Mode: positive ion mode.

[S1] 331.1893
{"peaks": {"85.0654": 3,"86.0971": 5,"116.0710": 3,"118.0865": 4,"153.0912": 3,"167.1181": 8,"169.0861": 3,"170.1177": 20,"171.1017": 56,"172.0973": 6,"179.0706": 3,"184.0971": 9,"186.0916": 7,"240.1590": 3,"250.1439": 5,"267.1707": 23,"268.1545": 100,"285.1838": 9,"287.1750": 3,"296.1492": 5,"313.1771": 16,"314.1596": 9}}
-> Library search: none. No confident formula. Low-mass fragments fit 171.1017 C9H15O3+, 170.1177 C9H16NO2+, 167.1181 C9H15N2O+. RT 268 s.

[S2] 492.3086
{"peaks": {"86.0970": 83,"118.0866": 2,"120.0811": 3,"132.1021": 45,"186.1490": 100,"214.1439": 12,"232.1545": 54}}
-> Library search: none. Formula candidates: C24H47NO7P+ (97% of fragment height). The first would be C24H46NO7P as [M+H]+. If C24H47NO7P+: fragment formulas: 232.1545 C11H22NO4+, 214.1439 C11H20NO3+, 186.1490 C10H20NO2+, 132.1021 C6H14NO2+, 86.0970 C5H12N+. RT 266 s.

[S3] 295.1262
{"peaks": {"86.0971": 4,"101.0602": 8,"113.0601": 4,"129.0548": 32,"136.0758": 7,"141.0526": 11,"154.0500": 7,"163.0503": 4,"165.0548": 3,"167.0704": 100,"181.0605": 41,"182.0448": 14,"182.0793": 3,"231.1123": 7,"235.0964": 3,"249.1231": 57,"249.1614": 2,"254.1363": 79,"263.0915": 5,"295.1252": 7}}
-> Tentative composition C12H20N2NaO5+. Another ion of the same compound would help confirm this. Confidence 0.71. RT 267 s.
Annotated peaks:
86.0971: C5H12N+
101.0602: C5H9O2+
129.0548: C6H9O3+
136.0758: C8H10NO+
141.0526: C5H10NaO3+
154.0500: C7H8NO3+
167.0704: C9H11O3+
181.0605: C8H9N2O3+
182.0448: C8H8NO4+
295.1252: precursor

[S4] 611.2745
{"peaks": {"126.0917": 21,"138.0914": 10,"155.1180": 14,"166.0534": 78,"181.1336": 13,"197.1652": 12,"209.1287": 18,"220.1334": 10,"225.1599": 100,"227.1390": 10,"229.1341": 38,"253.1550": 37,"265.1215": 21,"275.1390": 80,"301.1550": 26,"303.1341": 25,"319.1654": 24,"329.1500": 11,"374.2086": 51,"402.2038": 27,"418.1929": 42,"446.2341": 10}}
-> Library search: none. No confident formula. Low-mass fragments fit 155.1180 C8H15N2O+, 138.0914 C8H12NO+, 126.0917 C7H12NO+. RT 268 s.

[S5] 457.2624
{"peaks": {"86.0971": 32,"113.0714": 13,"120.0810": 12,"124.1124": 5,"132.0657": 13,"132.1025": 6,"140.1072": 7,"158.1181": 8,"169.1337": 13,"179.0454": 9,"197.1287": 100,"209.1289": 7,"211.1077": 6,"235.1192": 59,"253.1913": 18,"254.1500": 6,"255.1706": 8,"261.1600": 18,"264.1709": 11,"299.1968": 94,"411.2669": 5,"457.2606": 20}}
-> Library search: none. No confident formula. Low-mass fragments fit 169.1337 C9H17N2O+, 158.1181 C8H16NO2+, 140.1072 C8H14NO+, 132.1025 C6H14NO2+, 132.0657 C5H10NO3+, 124.1124 C8H14N+, 120.0810 C8H10N+, 113.0714 C5H9N2O+, 86.0971 C5H12N+. Possible markers: 86.0971 (leucine or isoleucine immonium). RT 264 s.

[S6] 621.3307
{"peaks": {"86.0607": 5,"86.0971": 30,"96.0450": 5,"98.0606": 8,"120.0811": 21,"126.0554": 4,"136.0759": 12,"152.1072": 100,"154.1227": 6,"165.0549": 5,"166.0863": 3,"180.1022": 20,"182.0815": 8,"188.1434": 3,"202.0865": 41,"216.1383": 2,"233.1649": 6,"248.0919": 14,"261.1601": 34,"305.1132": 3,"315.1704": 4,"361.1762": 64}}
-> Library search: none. No confident formula. Low-mass fragments fit 154.1227 C9H16NO+, 152.1072 C9H14NO+, 136.0759 C8H10NO+, 120.0811 C8H10N+, 98.0606 C5H8NO+, 96.0450 C5H6NO+, 86.0971 C5H12N+. Possible markers: 120.0811 (phenylalanine immonium), 86.0971 (leucine or isoleucine immonium). RT 265 s.

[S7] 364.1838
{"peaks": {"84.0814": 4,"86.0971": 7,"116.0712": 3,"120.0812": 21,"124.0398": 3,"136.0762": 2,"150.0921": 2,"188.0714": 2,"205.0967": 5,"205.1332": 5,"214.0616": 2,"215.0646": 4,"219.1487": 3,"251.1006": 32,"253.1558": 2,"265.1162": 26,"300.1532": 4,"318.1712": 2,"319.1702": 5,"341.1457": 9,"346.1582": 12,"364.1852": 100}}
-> Tentative composition C16H27N3NaO5+. This spectrum alone may not be enough to confirm it. Confidence 0.53. RT 264 s.
Annotated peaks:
84.0814: C5H10N+
86.0971: C5H12N+
116.0712: C5H10NO2+
120.0812: C8H10N+
124.0398: C6H6NO2+
136.0762: C8H10NO+
150.0921: C9H12NO+
188.0714: C11H10NO2+
205.0967: C11H13N2O2+
205.1332: C12H17N2O+
215.0646: C6H12N2NaO5+
219.1487: C13H19N2O+
251.1006: C10H16N2NaO4+
253.1558: C13H21N2O3+
265.1162: C11H18N2NaO4+ loss of C5H9NO
300.1532: C11H23N3NaO5+ loss of C5H4
364.1852: precursor

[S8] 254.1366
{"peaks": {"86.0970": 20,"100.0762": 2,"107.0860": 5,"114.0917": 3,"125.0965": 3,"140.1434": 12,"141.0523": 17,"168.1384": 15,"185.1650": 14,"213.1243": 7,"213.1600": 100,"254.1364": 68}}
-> Tentative composition C11H21NNaO4+. RT 266 s.

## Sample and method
Organism or sample type: Alteromonas
MS platform: Q Exactive
Medium: iron-supplemented medium
Genotype: wild type
Extract: PPL SPE, not acidified
Data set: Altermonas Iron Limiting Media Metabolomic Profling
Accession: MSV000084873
